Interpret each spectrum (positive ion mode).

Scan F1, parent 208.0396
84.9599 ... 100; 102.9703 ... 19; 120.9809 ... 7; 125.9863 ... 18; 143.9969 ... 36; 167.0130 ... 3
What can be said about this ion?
Likely calcium adduct ion: CaC7H10N3O2+. Retention time: 791 s.

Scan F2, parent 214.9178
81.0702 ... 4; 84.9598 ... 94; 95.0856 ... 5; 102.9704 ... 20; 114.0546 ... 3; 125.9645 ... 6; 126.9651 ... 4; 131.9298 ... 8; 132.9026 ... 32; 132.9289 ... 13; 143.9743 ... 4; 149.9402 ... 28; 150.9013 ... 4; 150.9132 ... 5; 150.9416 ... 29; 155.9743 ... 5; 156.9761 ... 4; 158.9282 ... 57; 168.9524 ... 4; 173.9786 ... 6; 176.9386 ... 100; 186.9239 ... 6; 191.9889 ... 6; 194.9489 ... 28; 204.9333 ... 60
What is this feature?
Likely inorganic or metal-containing ion. Retention time: 791 s.

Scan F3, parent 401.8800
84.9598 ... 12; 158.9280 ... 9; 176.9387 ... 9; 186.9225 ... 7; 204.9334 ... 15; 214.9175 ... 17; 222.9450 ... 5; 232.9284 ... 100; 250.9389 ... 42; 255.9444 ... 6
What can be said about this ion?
Likely inorganic or metal-containing ion. Retention time: 790 s.

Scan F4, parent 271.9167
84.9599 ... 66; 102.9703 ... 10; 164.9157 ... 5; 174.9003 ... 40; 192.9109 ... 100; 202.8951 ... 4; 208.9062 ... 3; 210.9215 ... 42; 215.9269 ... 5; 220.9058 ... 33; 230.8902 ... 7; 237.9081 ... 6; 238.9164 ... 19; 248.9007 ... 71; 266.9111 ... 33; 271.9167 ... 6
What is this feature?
Likely inorganic or metal-containing ion. Retention time: 789 s.

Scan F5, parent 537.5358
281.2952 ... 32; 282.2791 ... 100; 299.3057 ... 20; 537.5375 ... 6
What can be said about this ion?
Tentatively N-[2-(hexadecanoylamino)ethyl]hexadecanamide, CCCCCCCCCCCCCCCC(=O)NCCNC(=O)CCCCCCCCCCCCCCC or a related isomer (C34H68N2O2, [M+H]+). Likely class: Fatty Acyls. Retention time: 781 s.
Structure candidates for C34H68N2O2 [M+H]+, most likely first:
- N-[2-(hexadecanoylamino)ethyl]hexadecanamide, CCCCCCCCCCCCCCCC(=O)NCCNC(=O)CCCCCCCCCCCCCCC 44%
- 2-hexyl-N-[2-(2-hexyldecanoylamino)ethyl]decanamide, CCCCCCCCC(CCCCCC)C(=O)NCCNC(=O)C(CCCCCC)CCCCCCCC 4%
- not listed 52%
Assigned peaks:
- 281.2952: C18H37N2+
- 282.2791: C18H36NO+
- 299.3057: C18H39N2O+
- 537.5375: precursor

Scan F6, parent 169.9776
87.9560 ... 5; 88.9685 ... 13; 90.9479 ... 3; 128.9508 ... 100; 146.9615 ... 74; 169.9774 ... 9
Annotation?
Likely inorganic or metal-containing ion. Retention time: 787 s.

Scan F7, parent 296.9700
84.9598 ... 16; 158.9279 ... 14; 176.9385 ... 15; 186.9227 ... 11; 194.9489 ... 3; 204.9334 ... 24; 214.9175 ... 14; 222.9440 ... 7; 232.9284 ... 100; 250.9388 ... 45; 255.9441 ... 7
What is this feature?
Likely inorganic or metal-containing ion. Retention time: 791 s.

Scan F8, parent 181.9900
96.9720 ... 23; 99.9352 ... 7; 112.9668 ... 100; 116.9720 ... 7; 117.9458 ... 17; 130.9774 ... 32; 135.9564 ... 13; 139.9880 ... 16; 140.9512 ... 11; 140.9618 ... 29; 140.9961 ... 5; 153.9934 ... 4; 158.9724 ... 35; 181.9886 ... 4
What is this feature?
Likely inorganic or metal-containing ion. Retention time: 788 s.

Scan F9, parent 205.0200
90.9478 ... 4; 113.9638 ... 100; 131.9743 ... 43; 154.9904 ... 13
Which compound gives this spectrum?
Likely inorganic or metal-containing ion. Retention time: 787 s.

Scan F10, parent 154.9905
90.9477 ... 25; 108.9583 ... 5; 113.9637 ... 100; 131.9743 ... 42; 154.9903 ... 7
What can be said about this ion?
Likely inorganic or metal-containing ion. Retention time: 787 s.

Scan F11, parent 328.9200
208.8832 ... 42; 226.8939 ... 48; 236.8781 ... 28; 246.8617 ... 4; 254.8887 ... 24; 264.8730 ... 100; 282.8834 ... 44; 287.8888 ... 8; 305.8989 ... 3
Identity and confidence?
Likely inorganic or metal-containing ion. Retention time: 788 s.

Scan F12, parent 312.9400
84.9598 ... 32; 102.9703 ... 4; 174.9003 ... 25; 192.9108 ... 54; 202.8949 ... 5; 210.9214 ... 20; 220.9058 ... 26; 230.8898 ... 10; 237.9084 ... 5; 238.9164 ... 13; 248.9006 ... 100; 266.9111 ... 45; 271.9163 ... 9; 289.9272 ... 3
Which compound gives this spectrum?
Likely inorganic or metal-containing ion. Retention time: 790 s.

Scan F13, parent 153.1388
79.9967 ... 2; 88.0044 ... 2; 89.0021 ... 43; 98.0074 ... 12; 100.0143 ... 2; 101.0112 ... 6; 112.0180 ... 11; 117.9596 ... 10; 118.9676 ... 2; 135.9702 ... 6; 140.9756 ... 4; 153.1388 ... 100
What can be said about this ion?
Tentative composition C9H17N2+. Another ion of the same compound would help confirm this. Retention time: 785 s.

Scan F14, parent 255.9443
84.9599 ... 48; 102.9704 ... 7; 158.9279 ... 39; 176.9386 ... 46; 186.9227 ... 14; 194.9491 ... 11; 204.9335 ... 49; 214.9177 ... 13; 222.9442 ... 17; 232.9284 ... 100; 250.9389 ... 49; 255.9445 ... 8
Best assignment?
Likely inorganic or metal-containing ion. Retention time: 790 s.

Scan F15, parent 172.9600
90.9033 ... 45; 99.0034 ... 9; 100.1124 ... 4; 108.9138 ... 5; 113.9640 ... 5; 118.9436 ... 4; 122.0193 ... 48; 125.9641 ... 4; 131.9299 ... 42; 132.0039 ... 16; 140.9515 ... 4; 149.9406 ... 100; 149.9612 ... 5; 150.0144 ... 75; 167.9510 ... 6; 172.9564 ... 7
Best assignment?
Likely inorganic or metal-containing ion. Retention time: 789 s.

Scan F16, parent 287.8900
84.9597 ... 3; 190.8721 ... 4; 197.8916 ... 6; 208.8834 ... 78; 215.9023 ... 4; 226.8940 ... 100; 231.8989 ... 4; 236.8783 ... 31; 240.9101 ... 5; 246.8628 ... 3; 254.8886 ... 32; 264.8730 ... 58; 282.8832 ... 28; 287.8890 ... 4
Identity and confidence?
Likely inorganic or metal-containing ion. Retention time: 788 s.

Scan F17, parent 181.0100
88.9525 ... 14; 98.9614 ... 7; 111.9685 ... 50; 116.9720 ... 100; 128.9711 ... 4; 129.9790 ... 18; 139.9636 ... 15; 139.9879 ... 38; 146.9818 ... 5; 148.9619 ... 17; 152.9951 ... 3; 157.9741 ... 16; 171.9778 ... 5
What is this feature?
Likely inorganic or metal-containing ion. Retention time: 786 s.

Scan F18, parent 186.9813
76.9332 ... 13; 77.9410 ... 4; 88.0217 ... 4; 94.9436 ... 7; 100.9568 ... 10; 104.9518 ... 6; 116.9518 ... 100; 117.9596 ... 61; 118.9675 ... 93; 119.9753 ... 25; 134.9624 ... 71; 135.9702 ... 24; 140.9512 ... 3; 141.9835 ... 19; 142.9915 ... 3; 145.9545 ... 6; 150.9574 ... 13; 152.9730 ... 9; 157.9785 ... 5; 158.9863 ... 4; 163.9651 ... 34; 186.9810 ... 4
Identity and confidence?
Likely inorganic or metal-containing ion. Retention time: 786 s.

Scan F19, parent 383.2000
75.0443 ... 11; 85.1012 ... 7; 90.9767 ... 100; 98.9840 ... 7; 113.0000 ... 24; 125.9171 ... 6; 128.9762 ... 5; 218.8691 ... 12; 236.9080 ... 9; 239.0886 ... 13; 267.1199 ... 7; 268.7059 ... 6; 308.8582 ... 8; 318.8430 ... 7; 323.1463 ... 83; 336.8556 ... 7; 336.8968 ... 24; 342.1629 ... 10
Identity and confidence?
By mass alone: 85.1012 C6H13+, 75.0443 C3H7O2+. Retention time: 786 s.

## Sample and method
Source given for the study: environmental samples
MS platform: Q Exactive
Extract: solid-phase extraction (PPL)
Material: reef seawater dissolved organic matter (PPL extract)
Setting: coral reef, Moorea
Dataset: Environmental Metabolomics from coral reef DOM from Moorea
